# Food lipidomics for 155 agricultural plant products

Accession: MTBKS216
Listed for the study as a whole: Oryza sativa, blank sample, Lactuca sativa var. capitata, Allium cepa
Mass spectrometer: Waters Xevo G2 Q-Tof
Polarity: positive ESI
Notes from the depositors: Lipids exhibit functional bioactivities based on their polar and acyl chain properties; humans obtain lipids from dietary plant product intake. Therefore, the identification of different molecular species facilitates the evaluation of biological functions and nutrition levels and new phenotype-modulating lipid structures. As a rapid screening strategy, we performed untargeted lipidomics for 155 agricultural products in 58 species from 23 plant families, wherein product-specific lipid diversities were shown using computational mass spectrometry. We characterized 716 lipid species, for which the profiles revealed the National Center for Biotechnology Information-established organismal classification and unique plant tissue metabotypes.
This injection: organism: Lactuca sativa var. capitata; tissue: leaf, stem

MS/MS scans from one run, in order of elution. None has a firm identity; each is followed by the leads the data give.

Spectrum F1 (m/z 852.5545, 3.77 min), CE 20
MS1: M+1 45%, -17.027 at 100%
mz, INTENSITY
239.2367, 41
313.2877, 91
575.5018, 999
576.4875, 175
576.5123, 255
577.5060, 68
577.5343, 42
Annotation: Tentative composition C43H83NO13P+.
Fragment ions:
577.5060 = C33H69O7+
575.5018 = C37H67O4+
313.2877 = C23H37+
239.2367 = C16H31O+

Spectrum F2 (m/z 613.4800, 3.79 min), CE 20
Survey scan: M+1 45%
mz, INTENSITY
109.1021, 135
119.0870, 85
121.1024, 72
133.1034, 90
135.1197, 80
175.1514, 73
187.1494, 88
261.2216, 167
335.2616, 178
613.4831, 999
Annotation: Tentative composition C39H65O5+. A better scan would help confirm this.

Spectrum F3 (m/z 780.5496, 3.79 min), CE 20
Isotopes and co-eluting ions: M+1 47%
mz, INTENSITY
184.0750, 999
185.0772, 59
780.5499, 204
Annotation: C44H79NO8P+; most likely C44H78NO8P as [M+H]+. No structure assigned. Class: Glycerophospholipids. A better scan would help confirm this.
Fragment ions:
780.5499 = precursor
184.0750 = C12H10NO+

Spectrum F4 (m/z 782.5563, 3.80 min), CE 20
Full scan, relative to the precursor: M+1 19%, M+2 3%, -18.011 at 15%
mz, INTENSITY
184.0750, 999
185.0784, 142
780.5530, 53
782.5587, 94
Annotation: Probably PC 36:5, C44H78NO8P, as [M+H]+. What was isolated is the M+2 isotope of that ion.

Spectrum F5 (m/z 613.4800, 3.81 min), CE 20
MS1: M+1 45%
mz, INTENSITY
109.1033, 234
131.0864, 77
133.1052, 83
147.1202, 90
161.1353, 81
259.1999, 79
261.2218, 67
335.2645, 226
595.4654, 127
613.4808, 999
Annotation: Tentative composition C39H65O5+. A better scan would help confirm this.

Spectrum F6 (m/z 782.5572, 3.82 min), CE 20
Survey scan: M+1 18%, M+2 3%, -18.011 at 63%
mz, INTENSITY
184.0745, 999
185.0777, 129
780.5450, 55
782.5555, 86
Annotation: Composition C44H79NO8P+; not identified further. What was isolated is the M+2 isotope of that ion.

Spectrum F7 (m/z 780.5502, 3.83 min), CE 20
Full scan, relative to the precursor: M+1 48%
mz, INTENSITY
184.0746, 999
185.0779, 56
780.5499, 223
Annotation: Composition C44H79NO8P+; not identified further. A better scan would help confirm this.

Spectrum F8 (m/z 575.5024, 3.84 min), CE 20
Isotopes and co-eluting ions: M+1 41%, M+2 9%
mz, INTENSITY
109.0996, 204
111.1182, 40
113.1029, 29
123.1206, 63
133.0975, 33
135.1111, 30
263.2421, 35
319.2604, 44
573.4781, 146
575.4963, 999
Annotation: No confident match or formula.
